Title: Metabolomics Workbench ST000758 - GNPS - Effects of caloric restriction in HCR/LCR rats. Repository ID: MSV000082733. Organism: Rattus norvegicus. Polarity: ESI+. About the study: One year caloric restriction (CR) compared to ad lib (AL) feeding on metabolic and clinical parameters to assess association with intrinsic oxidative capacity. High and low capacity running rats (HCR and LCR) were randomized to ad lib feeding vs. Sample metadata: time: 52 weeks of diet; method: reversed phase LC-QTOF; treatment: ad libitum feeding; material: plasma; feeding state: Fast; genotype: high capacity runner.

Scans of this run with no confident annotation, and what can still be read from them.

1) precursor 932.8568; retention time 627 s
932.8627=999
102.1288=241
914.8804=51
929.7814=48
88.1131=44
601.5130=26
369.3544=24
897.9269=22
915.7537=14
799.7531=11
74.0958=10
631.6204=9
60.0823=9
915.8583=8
Best ion formula, uncertain: C59H114NO6+. A better scan would help confirm this. Confidence 0.79.
Peak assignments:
  m/z 932.8627 C59H114NO6+ precursor
  m/z 799.7531 C53H99O4+

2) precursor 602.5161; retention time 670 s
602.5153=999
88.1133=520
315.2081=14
Best ion formula, uncertain: C38H68NO4+. A better scan would help confirm this.

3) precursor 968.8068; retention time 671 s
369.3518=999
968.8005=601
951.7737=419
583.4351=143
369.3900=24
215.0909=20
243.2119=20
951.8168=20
Best ion formula, uncertain: C64H106NO5+. Confidence 0.56.
Peak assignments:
  m/z 968.8005 C64H106NO5+ precursor
  m/z 583.4351 C37H59O5+
  m/z 369.3518 C27H45+

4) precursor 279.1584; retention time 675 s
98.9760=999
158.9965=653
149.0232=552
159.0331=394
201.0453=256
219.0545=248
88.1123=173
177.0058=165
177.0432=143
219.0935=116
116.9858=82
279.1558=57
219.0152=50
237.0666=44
Probably not a sample metabolite as such: calcium adduct ion, CaC10H27N2O4+. Confidence 0.73.

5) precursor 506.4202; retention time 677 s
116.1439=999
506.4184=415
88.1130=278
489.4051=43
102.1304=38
Ranked ion formulas (unconfirmed): C31H56NO4+ 0.73. The first would be C31H55NO4 as [M+H]+. Under C31H56NO4+: main product ions: 116.1439 C7H18N+, 88.1130 C5H14N+.

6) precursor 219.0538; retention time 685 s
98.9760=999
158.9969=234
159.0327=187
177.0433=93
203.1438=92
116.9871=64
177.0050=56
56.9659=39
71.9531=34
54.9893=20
Likely metal adduct ion. Confidence 0.60.

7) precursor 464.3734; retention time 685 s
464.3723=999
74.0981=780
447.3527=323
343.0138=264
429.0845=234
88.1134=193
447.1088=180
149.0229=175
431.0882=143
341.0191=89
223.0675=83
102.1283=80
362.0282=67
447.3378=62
Best ion formula, uncertain: C28H50NO4+. A better scan would help confirm this.

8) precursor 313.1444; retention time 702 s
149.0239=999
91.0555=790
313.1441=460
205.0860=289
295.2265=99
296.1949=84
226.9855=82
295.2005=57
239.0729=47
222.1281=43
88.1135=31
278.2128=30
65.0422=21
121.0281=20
Likely Benzyl butyl phthalate, CCCCOC(=O)c1ccccc1C(=O)OCc1ccccc1 or a close isomer (C19H20O4, [M+H]+). A better scan would help confirm this. Confidence 0.71.
Peak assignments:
  m/z 313.1441 C19H21O4+ precursor
  m/z 205.0860 C12H13O3+
  m/z 149.0239 C8H5O3+
Structure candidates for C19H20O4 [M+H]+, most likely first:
  71% Benzyl butyl phthalate, CCCCOC(=O)c1ccccc1C(=O)OCc1ccccc1
  29% something else

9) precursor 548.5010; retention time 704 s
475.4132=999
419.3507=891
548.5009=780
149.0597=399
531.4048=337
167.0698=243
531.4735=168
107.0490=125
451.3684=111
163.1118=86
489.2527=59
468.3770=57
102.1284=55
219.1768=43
Likely Irganox 1076, CCCCCCCCCCCCCCCCCCOC(=O)CCc1cc(C(C)(C)C)c(O)c(C(C)(C)C)c1 or a close isomer (C35H62O3, [M+NH4]+). Likely class: Fatty Acyls. Confidence 0.85.
Peak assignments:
  m/z 548.5009 C35H66NO3+ precursor
  m/z 475.4132 C31H55O3+
  m/z 419.3507 C27H47O3+
  m/z 167.0698 C9H11O3+
  m/z 163.1118 C11H15O+
  m/z 149.0597 C9H9O2+
  m/z 107.0490 C7H7O+
Structure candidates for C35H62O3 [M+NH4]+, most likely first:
  37% Irganox 1076, CCCCCCCCCCCCCCCCCCOC(=O)CCc1cc(C(C)(C)C)c(O)c(C(C)(C)C)c1
  3% octadecyl 3-(2,3-ditert-butyl-4-hydroxyphenyl)propanoate, CCCCCCCCCCCCCCCCCCOC(=O)CCc1ccc(O)c(C(C)(C)C)c1C(C)(C)C
  60% something else

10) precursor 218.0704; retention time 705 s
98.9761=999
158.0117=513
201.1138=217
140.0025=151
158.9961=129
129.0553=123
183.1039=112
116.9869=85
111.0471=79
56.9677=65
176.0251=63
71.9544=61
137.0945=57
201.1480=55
Probably not a sample metabolite as such: calcium adduct ion, CaC7H16NO4+. Confidence 0.62.

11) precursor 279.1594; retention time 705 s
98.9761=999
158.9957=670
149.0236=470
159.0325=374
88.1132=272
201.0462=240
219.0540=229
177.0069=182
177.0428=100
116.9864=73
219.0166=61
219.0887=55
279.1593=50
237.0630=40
Probably not a sample metabolite as such: calcium adduct ion, CaC10H27N2O4+. Confidence 0.73.

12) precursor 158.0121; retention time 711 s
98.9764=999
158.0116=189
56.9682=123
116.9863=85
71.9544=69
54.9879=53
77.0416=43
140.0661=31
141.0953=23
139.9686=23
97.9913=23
Likely inorganic or metal-containing ion. Confidence 0.80.

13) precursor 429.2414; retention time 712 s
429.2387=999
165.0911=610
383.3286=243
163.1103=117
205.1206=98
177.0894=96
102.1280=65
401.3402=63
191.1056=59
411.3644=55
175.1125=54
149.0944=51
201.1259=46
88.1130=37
Small ions: 102.1280 C6H16N+, 88.1130 C5H14N+.

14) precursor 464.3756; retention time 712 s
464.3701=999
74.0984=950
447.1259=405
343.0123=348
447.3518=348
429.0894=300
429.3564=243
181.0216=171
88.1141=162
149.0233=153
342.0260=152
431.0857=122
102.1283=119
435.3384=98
Mass differences fit NH3 to 447.3518. Small ions: 102.1283 C6H16N+.

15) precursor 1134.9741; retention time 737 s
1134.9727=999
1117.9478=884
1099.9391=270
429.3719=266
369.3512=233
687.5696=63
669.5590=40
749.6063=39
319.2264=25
Best ion formula, uncertain: C71H133KNO6+. This ion alone may not settle the call. Confidence 0.71.
Peak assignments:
  m/z 1134.9727 C71H133KNO6+ precursor
  m/z 1117.9478 C71H130KO6+
  m/z 1099.9391 C71H128KO5+
  m/z 749.6063 C44H86KO6+
  m/z 687.5696 C42H80KO4+
  m/z 669.5590 C42H78KO3+
  m/z 429.3719 C29H49O2+
  m/z 369.3512 C27H45+

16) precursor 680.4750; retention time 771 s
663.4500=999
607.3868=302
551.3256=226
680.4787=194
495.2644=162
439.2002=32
Likely Tris(2,4-di-tert-butylphenyl)phosphate, CC(C)(C)c1ccc(OP(=O)(Oc2ccc(C(C)(C)C)cc2C(C)(C)C)Oc2ccc(C(C)(C)C)cc2C(C)(C)C)c(C(C)(C)C)c1 or a close isomer (C42H63O4P, [M+NH4]+). Likely class: Organic phosphoric acids and derivatives. Confidence 0.78.
Peak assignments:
  m/z 680.4787 C42H67NO4P+ precursor
  m/z 663.4500 C42H64O4P+
  m/z 551.3256 C34H48O4P+
  m/z 495.2644 C30H40O4P+
Structure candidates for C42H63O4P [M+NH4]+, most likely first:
  36% Tris(2,4-di-tert-butylphenyl)phosphate, CC(C)(C)c1ccc(OP(=O)(Oc2ccc(C(C)(C)C)cc2C(C)(C)C)Oc2ccc(C(C)(C)C)cc2C(C)(C)C)c(C(C)(C)C)c1
  4% tris(3,5-ditert-butylphenyl) phosphate, CC(C)(C)c1cc(OP(=O)(Oc2cc(C(C)(C)C)cc(C(C)(C)C)c2)Oc2cc(C(C)(C)C)cc(C(C)(C)C)c2)cc(C(C)(C)C)c1
  60% something else

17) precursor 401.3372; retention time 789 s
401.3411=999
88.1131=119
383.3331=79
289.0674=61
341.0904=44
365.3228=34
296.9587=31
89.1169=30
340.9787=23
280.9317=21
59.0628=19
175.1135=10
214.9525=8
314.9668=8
Small ions: 88.1131 C5H14N+.

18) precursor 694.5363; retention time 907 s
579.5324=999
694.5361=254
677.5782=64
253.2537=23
Best ion formula, uncertain: C37H77NO8P+. This ion alone may not settle the call.

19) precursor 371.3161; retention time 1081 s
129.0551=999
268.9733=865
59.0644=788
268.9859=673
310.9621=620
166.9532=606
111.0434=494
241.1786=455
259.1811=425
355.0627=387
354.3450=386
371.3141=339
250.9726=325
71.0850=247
The ion is C22H43O4+. A better scan would help confirm this.

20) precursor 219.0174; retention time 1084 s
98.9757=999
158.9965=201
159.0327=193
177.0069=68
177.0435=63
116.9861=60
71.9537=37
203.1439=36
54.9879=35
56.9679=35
Likely metal adduct ion. Confidence 0.66.

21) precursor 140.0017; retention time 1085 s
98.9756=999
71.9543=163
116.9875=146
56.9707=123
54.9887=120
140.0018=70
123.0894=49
Likely inorganic or metal-containing ion. Confidence 0.80.

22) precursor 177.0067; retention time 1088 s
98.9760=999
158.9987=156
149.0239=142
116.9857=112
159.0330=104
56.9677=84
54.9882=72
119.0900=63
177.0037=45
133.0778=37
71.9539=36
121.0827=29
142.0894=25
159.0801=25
Likely metal adduct ion. Confidence 0.59.

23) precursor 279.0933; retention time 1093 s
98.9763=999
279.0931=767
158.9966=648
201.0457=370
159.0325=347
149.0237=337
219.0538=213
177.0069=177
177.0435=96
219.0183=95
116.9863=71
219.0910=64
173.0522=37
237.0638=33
The ion is C18H16OP+. Some main peaks are unassigned, so the spectrum may be mixed.

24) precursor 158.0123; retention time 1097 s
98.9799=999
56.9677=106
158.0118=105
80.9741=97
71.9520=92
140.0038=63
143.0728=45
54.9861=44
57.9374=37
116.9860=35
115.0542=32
Likely inorganic or metal-containing ion. Confidence 0.80.

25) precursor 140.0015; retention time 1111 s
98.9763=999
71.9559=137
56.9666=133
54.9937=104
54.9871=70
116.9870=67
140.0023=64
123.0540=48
Likely inorganic or metal-containing ion. Confidence 0.80.

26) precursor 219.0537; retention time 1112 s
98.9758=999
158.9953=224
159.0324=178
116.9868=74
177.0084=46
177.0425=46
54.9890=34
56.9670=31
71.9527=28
Likely metal adduct ion. Confidence 0.60.

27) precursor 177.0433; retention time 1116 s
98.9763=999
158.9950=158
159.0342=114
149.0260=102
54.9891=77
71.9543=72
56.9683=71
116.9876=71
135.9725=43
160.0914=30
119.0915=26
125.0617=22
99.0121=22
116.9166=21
Likely metal adduct ion. Confidence 0.84.

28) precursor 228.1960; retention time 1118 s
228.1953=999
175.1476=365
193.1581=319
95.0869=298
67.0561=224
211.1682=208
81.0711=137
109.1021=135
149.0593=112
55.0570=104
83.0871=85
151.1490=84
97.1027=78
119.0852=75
The ion is C13H26NO2+.

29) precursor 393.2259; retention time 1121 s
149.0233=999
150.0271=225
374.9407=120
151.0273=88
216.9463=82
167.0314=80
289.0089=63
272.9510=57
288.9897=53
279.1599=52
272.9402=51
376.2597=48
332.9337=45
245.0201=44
Likely formula C22H32O6 ([M+H]+, ion C22H33O6+). Confidence 0.88.
Peak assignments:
  m/z 279.1599 C16H23O4+
  m/z 149.0233 C8H5O3+
